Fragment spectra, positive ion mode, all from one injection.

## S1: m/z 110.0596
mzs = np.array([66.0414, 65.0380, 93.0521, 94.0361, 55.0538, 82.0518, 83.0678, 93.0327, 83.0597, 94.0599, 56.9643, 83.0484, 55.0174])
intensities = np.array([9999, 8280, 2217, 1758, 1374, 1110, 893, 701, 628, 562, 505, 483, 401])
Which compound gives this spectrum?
Composition C6H8NO+; not identified further. Much of the strong signal is not assigned to this ion. It comes off at 5.9 min.

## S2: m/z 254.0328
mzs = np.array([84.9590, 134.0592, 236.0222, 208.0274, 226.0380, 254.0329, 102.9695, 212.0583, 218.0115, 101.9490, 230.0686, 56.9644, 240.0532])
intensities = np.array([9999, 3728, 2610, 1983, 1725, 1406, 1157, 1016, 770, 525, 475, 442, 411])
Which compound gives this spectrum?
Reads as calcium adduct ion (CaC9H12NO5+). (p = 0.56). It comes off at 5.9 min.

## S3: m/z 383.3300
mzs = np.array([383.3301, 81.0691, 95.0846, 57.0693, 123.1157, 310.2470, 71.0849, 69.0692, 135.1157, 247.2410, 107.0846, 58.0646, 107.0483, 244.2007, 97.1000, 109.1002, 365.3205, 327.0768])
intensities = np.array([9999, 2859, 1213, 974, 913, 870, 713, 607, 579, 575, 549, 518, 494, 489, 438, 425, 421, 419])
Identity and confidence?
[M+H]+ of C27H42O; a weak lead is 3,5-cholestadien-7-one, CC(C)CCCC(C)C1CCC2C3C(=O)C=C4C=CCCC4(C)C3CCC12C or something close to it. Likely class: Steroids and steroid derivatives. (p = 0.51). It comes off at 5.9 min.
Structure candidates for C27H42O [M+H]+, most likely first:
3,5-cholestadien-7-one, CC(C)CCCC(C)C1CCC2C3C(=O)C=C4C=CCCC4(C)C3CCC12C, p=0.41
CC(C)CCCC(C)C1CCC2C3=CC=C4CC(=O)CCC4(C)C3CCC21C, p=0.20
CC(C)CCCC(C)C1CCC2C3=CC(=O)C4CC=CCC4(C)C3CCC21C, p=0.06
none of these, p=0.33
Peak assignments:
57.0693 = C4H9+
69.0692 = C5H9+
71.0849 = C5H11+
81.0691 = C6H9+
95.0846 = C7H11+
97.1000 = C7H13+
107.0483 = C7H7O+
107.0846 = C8H11+
109.1002 = C8H13+
123.1157 = C9H15+
135.1157 = C10H15+
247.2410 = C18H31+
383.3301 = precursor

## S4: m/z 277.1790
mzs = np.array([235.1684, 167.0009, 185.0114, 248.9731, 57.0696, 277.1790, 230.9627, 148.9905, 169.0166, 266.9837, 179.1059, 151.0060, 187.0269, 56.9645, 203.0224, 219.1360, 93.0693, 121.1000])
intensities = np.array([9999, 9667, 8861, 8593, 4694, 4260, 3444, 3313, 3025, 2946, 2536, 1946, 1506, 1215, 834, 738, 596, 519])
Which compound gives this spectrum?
Tentative composition C17H25O3+. A better scan would help confirm this. Much of the strong signal is not assigned to this ion. It comes off at 5.9 min.

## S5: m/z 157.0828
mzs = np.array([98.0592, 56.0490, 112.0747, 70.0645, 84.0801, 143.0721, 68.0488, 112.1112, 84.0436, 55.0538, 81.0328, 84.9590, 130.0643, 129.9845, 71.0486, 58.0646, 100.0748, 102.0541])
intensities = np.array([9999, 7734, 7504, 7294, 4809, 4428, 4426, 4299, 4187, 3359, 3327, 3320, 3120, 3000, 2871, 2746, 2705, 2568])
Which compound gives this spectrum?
By mass alone: 112.0747 C6H10NO+, 102.0541 C4H8NO2+, 100.0748 C5H10NO+, 98.0592 C5H8NO+, 84.0801 C5H10N+, 84.0436 C4H6NO+, 81.0328 C5H5O+. Commonly read as 84.0801 (lysine or pipecolate immonium), 84.0436 (glutamate or glutamine fragment), though other structures fit. No confident formula. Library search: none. It comes off at 5.9 min.

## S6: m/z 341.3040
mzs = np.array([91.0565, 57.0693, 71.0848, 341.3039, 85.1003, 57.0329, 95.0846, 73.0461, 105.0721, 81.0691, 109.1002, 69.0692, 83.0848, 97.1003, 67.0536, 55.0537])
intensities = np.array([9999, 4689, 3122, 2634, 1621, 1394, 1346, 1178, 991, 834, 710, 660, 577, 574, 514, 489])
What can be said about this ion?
Composition C21H41O3+; not identified further. Likely class: Glycerolipids. (p = 1.00). It comes off at 5.9 min.
Peak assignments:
55.0537 = C4H7+
57.0329 = C3H5O+
57.0693 = C4H9+
67.0536 = C5H7+
69.0692 = C5H9+
71.0848 = C5H11+
81.0691 = C6H9+
83.0848 = C6H11+
85.1003 = C6H13+
95.0846 = C7H11+
97.1003 = C7H13+
109.1002 = C8H13+
341.3039 = precursor

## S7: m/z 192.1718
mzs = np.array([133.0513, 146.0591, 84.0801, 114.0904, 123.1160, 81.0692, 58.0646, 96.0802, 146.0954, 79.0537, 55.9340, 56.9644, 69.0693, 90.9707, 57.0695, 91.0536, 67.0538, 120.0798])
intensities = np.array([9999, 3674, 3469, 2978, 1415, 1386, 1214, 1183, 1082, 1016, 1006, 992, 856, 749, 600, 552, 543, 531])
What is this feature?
By mass alone: 120.0798 C8H10N+, 84.0801 C5H10N+, 69.0693 C5H9+, 58.0646 C3H8N+, 57.0695 C4H9+. Commonly read as 84.0801 (lysine or pipecolate immonium), though other structures fit. No confident formula. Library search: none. It comes off at 5.9 min.

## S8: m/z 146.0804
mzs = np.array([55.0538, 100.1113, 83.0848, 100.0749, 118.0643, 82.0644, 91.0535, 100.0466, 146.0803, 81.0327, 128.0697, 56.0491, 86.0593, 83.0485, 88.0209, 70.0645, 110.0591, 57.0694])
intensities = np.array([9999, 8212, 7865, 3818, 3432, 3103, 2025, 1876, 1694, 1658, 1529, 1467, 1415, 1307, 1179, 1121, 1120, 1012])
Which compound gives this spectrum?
Tentative composition C6H12NO3+. A better scan would help confirm this. (p = 0.83). It comes off at 5.9 min.
Peak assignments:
55.0538 = C4H7+
56.0491 = C3H6N+
57.0694 = C4H9+
70.0645 = C4H8N+
81.0327 = C5H5O+
82.0644 = C5H8N+
83.0485 = C5H7O+
86.0593 = C4H8NO+
100.0749 = C5H10NO+
110.0591 = C6H8NO+
128.0697 = C6H10NO2+
146.0803 = precursor

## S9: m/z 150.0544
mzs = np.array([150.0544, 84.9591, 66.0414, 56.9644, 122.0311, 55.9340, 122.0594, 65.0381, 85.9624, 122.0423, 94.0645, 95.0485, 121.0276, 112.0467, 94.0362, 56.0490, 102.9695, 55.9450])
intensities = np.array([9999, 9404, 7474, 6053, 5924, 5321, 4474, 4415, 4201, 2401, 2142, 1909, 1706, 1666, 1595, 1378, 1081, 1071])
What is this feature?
Tentative composition C8H8NO2+. Much of the strong signal is not assigned to this ion. It comes off at 5.9 min.

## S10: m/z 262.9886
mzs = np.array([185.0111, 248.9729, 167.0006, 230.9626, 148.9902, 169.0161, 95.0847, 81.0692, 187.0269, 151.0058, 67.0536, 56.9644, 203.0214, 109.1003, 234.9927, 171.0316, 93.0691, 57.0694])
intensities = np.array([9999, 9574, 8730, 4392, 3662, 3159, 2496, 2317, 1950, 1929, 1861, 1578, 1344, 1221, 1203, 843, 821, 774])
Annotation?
Precursor loses CO to 234.9927, CH4O to 230.9626. By mass alone: 57.0694 C4H9+. No confident formula. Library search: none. It comes off at 5.9 min.

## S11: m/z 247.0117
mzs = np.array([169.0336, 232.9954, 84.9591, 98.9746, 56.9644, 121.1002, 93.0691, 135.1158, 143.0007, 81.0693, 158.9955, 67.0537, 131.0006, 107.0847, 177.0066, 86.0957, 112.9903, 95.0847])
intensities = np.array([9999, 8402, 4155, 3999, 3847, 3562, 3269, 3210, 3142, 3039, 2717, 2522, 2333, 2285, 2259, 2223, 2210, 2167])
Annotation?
Precursor loses C6H10O5 to 84.9591. By mass alone: 67.0537 C5H7+. No confident formula. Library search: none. It comes off at 5.9 min.

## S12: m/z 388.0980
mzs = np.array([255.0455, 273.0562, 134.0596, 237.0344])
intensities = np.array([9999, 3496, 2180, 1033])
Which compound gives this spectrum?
Tentative formulas, best first: C15H22N3O5S2+ (score 0.25, explains 76%). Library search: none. It comes off at 5.9 min.

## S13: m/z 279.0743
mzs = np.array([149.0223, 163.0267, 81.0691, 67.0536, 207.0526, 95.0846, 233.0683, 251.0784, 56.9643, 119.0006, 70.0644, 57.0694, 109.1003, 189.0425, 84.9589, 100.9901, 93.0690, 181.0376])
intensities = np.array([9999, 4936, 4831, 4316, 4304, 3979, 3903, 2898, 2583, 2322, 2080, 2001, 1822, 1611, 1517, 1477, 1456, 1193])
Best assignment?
Reads as calcium adduct ion (CaC9H19O7+). (p = 0.50). It comes off at 5.9 min.

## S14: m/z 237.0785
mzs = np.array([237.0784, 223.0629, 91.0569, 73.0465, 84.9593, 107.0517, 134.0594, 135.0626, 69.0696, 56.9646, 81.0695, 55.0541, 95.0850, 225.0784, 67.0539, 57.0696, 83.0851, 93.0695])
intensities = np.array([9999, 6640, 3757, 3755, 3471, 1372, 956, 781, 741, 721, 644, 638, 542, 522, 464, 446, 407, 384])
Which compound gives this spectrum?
Reads as siloxane background ion. A better scan would help confirm this. (p = 0.93). It comes off at 5.9 min.

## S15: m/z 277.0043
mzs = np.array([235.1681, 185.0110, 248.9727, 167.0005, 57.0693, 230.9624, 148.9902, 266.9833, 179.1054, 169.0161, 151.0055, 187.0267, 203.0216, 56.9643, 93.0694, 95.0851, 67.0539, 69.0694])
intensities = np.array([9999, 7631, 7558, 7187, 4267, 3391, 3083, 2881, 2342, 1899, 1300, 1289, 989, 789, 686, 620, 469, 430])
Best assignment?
Reads as metal adduct ion. (p = 0.55). It comes off at 5.9 min.

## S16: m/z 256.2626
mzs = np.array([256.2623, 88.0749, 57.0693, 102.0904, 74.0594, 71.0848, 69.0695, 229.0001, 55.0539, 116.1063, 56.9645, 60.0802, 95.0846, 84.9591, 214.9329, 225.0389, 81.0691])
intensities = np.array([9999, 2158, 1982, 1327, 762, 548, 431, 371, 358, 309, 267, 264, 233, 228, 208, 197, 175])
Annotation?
Likely Palmitamide, CCCCCCCCCCCCCCCC(N)=O or a close isomer (C16H33NO, [M+H]+). Likely class: Fatty Acyls. (p = 0.76). It comes off at 5.9 min.
Structure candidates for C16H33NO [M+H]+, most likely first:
Palmitamide, CCCCCCCCCCCCCCCC(N)=O, p=0.44
none of these, p=0.56
Peak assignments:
55.0539 = C4H7+
57.0693 = C4H9+
60.0802 = C3H10N+
69.0695 = C5H9+
71.0848 = C5H11+
74.0594 = C3H8NO+
81.0691 = C6H9+
88.0749 = C4H10NO+
95.0846 = C7H11+
102.0904 = C5H12NO+
116.1063 = C6H14NO+
256.2623 = precursor

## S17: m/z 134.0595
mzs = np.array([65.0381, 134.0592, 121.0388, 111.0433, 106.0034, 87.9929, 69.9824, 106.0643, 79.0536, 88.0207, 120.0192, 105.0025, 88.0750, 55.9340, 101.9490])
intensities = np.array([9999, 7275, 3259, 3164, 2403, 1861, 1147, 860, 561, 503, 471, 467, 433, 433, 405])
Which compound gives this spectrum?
Likely Acetaminophen, CC(=O)Nc1ccc(O)cc1 or a close isomer (C8H9NO2, [M+H-H2O]+). (p = 0.82). It comes off at 5.9 min.
Structure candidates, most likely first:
Acetaminophen, CC(=O)Nc1ccc(O)cc1 as [M+H-H2O]+, p=0.31
2-Methylbenzoxazole, Cc1nc2ccccc2o1 as [M+H]+, p=0.05
3-Acetamidophenol, CC(=O)Nc1cccc(O)c1 as [M+H-H2O]+, p=0.05
none of these, p=0.59
Peak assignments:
65.0381 = C5H5+
79.0536 = C6H7+
106.0643 = C7H8N+
134.0592 = precursor

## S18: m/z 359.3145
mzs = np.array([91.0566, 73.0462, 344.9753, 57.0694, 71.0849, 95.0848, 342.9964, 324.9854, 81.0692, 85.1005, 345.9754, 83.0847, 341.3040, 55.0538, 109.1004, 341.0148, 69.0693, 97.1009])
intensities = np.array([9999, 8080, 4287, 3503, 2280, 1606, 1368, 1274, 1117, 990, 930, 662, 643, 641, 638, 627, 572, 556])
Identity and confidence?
Composition C21H43O4+; not identified further. Much of the strong signal is not assigned to this ion. It comes off at 6.0 min.

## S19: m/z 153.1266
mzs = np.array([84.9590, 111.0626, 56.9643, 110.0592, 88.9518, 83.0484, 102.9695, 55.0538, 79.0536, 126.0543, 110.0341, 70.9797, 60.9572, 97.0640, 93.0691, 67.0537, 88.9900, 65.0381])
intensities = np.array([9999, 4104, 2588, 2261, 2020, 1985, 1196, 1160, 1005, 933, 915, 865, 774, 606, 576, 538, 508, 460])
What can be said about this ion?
Ion C10H17O+, likely [M+H]+ of C10H16O; structure open. Much of the strong signal is not assigned to this ion. It comes off at 5.9 min.

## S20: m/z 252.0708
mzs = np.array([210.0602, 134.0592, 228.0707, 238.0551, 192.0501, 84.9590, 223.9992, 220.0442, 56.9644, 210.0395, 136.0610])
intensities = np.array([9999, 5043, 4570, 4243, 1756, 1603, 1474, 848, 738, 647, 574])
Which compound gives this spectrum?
Precursor loses C2H2O to 210.0602, C2H4O2 to 192.0501. By mass alone: 136.0610 C5H6N5+. Tentative formulas, best first: C9H18NO3S2+ (score 0.24, explains 64%). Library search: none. It comes off at 5.9 min.

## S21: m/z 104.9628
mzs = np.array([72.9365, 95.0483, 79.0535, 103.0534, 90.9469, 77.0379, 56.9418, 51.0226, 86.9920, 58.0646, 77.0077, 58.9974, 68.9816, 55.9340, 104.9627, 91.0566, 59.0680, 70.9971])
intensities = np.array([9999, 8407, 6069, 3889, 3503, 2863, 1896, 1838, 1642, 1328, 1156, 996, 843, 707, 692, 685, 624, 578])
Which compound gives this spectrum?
Precursor loses CH4O to 72.9365. No confident formula. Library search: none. It comes off at 6.0 min.

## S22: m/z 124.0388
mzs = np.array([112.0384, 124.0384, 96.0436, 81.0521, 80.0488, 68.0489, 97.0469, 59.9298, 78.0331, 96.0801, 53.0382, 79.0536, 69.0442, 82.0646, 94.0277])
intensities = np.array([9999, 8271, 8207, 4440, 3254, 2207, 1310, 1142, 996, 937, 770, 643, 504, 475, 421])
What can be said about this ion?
Ion C6H6NO2+, likely [M+H]+ of C6H5NO2; structure open. (p = 0.81). It comes off at 5.9 min.
Peak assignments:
53.0382 = C4H5+
68.0489 = C4H6N+
78.0331 = C5H4N+
80.0488 = C5H6N+
94.0277 = C5H4NO+
96.0436 = C5H6NO+
124.0384 = precursor

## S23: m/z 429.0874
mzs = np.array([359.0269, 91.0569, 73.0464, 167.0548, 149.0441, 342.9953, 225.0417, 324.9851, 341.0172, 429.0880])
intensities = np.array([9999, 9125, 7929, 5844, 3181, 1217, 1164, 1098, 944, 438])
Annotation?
Reads as siloxane background ion. (p = 0.95). It comes off at 6.0 min.

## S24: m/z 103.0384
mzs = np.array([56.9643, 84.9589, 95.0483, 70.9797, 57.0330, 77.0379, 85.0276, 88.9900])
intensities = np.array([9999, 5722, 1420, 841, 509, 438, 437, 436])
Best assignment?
Tentative composition C4H7O3+. The call may need more than this one scan. Much of the strong signal is not assigned to this ion. It comes off at 5.9 min.

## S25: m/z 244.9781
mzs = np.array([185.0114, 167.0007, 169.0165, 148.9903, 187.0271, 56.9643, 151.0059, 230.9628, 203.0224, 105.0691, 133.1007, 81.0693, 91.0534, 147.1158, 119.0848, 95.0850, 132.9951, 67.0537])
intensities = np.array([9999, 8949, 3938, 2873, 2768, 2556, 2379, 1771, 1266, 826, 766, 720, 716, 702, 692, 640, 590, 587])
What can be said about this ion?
Reads as calcium adduct ion (CaC7H9O5S+). (p = 0.64). It comes off at 5.9 min.

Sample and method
Sample origin: Homo sapiens
Instrument: Orbitrap Fusion Lumos
Preparation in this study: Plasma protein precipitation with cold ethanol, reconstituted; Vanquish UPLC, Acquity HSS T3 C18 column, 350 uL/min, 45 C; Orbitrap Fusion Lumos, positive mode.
Sample metadata: group: suite 2 material C; method: C18 HSS T3, positive mode; extract: cold ethanol protein precipitation; material: plasma (NIST RM 8231 suite)
Project: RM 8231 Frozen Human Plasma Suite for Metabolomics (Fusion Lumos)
